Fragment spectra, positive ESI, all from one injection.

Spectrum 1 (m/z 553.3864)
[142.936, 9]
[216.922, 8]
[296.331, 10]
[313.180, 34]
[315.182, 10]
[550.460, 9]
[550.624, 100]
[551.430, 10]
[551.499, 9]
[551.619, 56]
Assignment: Best ion formula, uncertain: C33H54NaO5+. This ion alone may not settle the call. Much of the strong signal is not assigned to this ion. Eluted at 9.2 min.

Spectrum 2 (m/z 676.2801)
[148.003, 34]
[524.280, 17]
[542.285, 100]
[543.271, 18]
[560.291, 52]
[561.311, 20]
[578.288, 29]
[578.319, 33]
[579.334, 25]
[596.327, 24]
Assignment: Best ion formula, uncertain: C29H51NNaO11S2+. Eluted at 4.0 min.
Peaks:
- m/z 596.327 C29H51NNaO8S+ (loss of SO3)
- m/z 542.285 C24H48NO8S2+

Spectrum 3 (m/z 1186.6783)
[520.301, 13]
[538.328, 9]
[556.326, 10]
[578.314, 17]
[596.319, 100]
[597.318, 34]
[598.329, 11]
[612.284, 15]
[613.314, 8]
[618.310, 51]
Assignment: Best ion formula, uncertain: C60H100NO22+. This ion alone may not settle the call. Much of the strong signal is not assigned to this ion. Eluted at 4.5 min.

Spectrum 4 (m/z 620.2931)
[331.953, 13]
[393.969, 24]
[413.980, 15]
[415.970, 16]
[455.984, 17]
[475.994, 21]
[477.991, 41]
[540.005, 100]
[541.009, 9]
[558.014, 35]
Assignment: Best ion formula, uncertain: C38H42N3O3S+. This ion alone may not settle the call. Much of the strong signal is not assigned to this ion. Eluted at 4.2 min.

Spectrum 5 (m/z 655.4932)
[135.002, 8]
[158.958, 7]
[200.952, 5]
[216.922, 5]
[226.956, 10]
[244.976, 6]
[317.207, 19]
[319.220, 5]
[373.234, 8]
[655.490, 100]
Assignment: Best ion formula, uncertain: C39H68NaO6+. This ion alone may not settle the call. Eluted at 9.1 min.

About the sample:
Source given for the study: animalia
Instrument: maXis
Preparation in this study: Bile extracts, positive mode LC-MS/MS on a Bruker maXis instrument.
Method: positive mode LC-MS/MS, maXis
Material: bile
Dataset: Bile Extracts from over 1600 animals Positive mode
Tags: Bile Acids, Animals, Bile Salts
Accession: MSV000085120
